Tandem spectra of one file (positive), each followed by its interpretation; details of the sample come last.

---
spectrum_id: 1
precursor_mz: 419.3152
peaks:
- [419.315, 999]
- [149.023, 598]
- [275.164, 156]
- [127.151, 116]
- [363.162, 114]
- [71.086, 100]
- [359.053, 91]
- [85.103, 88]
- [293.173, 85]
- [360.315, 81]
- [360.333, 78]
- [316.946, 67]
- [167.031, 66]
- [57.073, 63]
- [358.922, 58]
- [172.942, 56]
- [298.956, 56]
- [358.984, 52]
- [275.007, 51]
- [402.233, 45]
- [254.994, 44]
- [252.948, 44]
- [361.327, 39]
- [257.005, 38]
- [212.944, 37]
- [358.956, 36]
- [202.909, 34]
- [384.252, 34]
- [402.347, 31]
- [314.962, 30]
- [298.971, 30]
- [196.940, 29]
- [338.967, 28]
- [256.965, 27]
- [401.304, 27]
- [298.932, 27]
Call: C26H43O4+; most likely C26H42O4 as [M+H]+. No structure assigned. Retention 4.5 min.
Possible structures for C26H42O4 [M+H]+ (probability): Diisononyl phthalate, CC(C)CCCCCCOC(=O)c1ccccc1C(=O)OCCCCCCC(C)C (26%); Bis(3,5,5-trimethylhexyl) phthalate, CC(CCOC(=O)c1ccccc1C(=O)OCCC(C)CC(C)(C)C)CC(C)(C)C (8%); Dinonyl phthalate, CCCCCCCCCOC(=O)c1ccccc1C(=O)OCCCCCCCCC (3%); bis(4,5,5-trimethylhexyl) benzene-1,2-dicarboxylate, CC(CCCOC(=O)c1ccccc1C(=O)OCCCC(C)C(C)(C)C)C(C)(C)C (3%); other (60%)
Fragment ions: 71.086 C5H11+; 149.023 C8H5O3+; 275.164 C17H23O3+; 401.304 C26H41O3+ (H2O lost); 419.315 precursor

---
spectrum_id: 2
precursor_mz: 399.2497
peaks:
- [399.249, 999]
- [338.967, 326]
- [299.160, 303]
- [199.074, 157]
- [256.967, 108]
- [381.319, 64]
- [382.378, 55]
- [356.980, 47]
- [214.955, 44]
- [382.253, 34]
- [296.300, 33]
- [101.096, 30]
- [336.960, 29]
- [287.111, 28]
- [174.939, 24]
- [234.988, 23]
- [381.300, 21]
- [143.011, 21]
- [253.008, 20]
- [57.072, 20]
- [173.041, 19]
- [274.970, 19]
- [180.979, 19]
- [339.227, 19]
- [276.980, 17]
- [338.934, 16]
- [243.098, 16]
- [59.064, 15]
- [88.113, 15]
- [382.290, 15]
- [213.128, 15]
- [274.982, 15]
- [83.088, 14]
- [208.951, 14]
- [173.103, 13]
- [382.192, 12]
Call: Composition C18H40O7P+; not identified further. Retention 4.3 min.

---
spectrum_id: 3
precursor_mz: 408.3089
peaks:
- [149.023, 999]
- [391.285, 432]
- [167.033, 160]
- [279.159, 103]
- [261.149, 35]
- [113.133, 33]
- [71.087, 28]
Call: C24H42NO4+; most likely C24H38O4 as [M+NH4]+. No structure assigned. Class: Benzene and substituted derivatives. Retention 4.4 min.
Possible structures for C24H38O4 [M+NH4]+ (probability): Bis(2-ethylhexyl) terephthalate, CCCCC(CC)COC(=O)c1ccc(C(=O)OCC(CC)CCCC)cc1 (30%); bis(2-ethylhexyl) benzene-1,3-dicarboxylate, CCCCC(CC)COC(=O)c1cccc(C(=O)OCC(CC)CCCC)c1 (9%); dioctyl benzene-1,4-dicarboxylate, CCCCCCCCOC(=O)c1ccc(C(=O)OCCCCCCCC)cc1 (6%); bis(6-methylheptyl) benzene-1,3-dicarboxylate, CC(C)CCCCCOC(=O)c1cccc(C(=O)OCCCCCC(C)C)c1 (4%); dioctyl benzene-1,3-dicarboxylate, CCCCCCCCOC(=O)c1cccc(C(=O)OCCCCCCCC)c1 (4%); other (47%)
Fragment ions: 149.023 C8H5O3+; 167.033 C8H7O4+; 279.159 C16H23O4+; 391.285 C24H39O4+ (NH3 lost)

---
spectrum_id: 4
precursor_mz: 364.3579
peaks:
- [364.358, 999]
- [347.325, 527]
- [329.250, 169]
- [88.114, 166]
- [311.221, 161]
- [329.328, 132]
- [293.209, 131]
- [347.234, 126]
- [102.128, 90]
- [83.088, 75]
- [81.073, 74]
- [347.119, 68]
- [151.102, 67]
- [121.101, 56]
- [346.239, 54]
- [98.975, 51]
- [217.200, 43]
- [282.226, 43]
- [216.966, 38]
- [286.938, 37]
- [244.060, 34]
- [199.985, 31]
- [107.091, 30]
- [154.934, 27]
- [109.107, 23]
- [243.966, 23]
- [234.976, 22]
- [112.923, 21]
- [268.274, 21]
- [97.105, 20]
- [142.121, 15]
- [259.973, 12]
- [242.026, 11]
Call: Low-mass fragments fit 121.101 C9H13+, 102.128 C6H16N+. Retention 4.8 min.

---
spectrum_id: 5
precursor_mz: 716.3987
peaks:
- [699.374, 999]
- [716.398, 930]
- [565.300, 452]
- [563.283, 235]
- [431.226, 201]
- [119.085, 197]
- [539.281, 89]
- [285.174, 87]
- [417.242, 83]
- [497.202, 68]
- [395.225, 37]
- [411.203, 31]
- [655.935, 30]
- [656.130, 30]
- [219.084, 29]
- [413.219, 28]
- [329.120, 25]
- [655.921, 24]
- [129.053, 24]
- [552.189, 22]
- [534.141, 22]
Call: Mass differences fit NH3 to 699.374. Low-mass fragments fit 119.085 C9H11+. Retention 4.3 min.

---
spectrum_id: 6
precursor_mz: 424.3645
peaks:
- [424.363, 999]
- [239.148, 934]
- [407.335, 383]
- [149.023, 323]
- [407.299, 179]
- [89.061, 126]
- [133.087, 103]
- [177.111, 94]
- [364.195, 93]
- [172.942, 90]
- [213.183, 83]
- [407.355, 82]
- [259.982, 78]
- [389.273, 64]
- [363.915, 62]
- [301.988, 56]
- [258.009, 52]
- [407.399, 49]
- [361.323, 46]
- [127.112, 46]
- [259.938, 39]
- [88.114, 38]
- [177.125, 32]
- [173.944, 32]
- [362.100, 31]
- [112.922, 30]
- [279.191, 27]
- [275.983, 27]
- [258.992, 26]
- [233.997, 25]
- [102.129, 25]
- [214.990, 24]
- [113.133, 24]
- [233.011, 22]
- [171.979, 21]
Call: [M+NH4]+ of C22H46O6; probably Laureth-5, CCCCCCCCCCCCOCCOCCOCCOCCOCCO or a near isomer. Retention 4.8 min.
Possible structures for C22H46O6 [M+NH4]+ (probability): Laureth-5, CCCCCCCCCCCCOCCOCCOCCOCCOCCO (82%); other (18%)
Fragment ions: 127.112 C8H15O+; 239.148 C10H23O6+; 407.335 C22H47O6+ (NH3 lost); 424.363 precursor

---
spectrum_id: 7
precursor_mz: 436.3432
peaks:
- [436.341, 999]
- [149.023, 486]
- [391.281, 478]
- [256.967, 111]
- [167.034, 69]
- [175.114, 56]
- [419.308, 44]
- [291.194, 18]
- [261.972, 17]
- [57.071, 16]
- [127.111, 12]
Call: Ion formula probably C26H46NO4+. This spectrum alone may not be enough to confirm it. Retention 4.2 min.

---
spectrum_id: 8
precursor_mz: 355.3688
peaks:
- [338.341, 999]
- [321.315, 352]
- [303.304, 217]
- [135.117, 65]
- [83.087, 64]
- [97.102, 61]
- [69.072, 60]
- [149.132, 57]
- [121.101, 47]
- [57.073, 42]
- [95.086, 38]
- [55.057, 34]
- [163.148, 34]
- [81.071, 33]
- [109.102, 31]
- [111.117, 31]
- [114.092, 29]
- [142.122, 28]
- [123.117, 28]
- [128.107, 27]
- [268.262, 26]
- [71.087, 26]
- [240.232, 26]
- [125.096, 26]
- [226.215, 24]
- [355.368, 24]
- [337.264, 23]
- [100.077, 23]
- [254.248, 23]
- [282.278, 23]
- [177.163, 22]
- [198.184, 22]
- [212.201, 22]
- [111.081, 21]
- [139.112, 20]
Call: Ion formula probably C22H47N2O+. Retention 4.5 min.
Fragment ions: 97.102 C7H13+; 121.101 C9H13+; 135.117 C10H15+; 149.132 C11H17+; 338.341 C22H44NO+ (NH3 lost); 355.368 precursor

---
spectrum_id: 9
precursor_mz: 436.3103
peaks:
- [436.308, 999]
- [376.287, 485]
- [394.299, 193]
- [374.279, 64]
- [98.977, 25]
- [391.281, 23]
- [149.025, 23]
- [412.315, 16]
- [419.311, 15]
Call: Mass differences fit C2H2O to 394.299. Formula candidates: C22H46NO5S+ (57% of fragment height). Retention 4.5 min.

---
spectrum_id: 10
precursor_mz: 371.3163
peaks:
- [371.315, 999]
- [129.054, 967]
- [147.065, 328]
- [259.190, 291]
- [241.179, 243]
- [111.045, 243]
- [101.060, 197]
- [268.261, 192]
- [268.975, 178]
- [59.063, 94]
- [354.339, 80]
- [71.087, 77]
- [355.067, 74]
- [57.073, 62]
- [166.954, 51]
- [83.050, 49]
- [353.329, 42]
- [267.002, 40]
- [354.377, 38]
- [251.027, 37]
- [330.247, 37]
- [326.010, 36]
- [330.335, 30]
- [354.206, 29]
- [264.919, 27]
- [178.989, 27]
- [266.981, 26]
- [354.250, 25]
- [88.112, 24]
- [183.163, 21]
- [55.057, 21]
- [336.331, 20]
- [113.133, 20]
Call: [M+H]+ of C22H42O4; best candidate, uncertain: Di(2-ethylhexyl) adipate, CCCCC(CC)COC(=O)CCCCC(=O)OCC(CC)CCCC. Class: Fatty Acyls. This scan alone may not settle the call. Retention 4.3 min.
Possible structures for C22H42O4 [M+H]+ (probability): Di(2-ethylhexyl) adipate, CCCCC(CC)COC(=O)CCCCC(=O)OCC(CC)CCCC (66%); bis(2,2,4-trimethylpentyl) hexanedioate, CC(C)CC(C)(C)COC(=O)CCCCC(=O)OCC(C)(C)CC(C)C (4%); Dioctyl adipate, CCCCCCCCOC(=O)CCCCC(=O)OCCCCCCCC (3%); other (27%)
Fragment ions: 101.060 C5H9O2+; 111.045 C6H7O2+; 129.054 C6H9O3+; 147.065 C6H11O4+; 241.179 C14H25O3+; 259.190 C14H27O4+; 371.315 precursor

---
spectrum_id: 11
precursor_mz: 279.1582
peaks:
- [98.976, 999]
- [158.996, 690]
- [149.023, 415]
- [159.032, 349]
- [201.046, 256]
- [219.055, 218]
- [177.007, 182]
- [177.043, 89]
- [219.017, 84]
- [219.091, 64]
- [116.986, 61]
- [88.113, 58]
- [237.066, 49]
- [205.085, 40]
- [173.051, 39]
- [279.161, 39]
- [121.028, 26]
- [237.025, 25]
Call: Reads as calcium adduct ion (CaC10H27N2O4+). Retention 4.9 min.

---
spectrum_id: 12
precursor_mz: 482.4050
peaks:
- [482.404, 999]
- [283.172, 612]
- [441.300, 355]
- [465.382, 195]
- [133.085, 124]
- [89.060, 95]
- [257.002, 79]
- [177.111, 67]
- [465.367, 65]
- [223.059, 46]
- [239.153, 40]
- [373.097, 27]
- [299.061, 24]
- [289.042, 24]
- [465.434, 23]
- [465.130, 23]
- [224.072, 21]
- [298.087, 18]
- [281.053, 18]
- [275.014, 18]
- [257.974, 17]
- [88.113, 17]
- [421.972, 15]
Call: Composition C25H56NO7+; not identified further. This scan alone may not settle the call. Retention 4.9 min.

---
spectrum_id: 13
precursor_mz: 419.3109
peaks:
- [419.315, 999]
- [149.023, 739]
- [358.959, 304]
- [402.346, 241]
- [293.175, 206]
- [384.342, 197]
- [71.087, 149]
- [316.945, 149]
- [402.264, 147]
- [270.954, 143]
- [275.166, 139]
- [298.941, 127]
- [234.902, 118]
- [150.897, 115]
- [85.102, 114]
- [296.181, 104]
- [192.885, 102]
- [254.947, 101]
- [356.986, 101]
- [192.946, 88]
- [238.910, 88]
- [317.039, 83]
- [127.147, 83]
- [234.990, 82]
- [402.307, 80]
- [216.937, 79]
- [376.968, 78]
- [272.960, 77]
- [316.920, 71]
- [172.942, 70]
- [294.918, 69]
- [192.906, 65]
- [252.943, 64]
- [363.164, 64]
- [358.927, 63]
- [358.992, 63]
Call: Low-mass fragments fit 127.147 C9H19+, 85.102 C6H13+. Retention 4.3 min.

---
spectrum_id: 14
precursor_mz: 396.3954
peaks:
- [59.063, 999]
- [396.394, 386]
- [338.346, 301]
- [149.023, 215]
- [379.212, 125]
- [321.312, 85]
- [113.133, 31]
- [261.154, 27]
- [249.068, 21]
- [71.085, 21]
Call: Ion formula probably C24H50N3O+. Another ion of the same compound would help confirm this. Much of the strong signal is not assigned to this ion. Retention 4.5 min.

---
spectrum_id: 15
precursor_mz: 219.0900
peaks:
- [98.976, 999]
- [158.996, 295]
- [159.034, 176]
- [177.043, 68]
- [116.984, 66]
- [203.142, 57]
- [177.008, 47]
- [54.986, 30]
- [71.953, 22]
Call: Likely metal adduct ion. Retention 4.7 min.

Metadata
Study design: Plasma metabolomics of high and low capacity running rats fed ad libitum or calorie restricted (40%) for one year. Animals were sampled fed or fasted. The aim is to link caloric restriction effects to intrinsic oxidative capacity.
Method: reversed phase LC-QTOF
Material: lipid standards
Run type: standard
Project: Metabolomics Workbench ST000758 - GNPS - Effects of caloric restriction in HCR/LCR rats
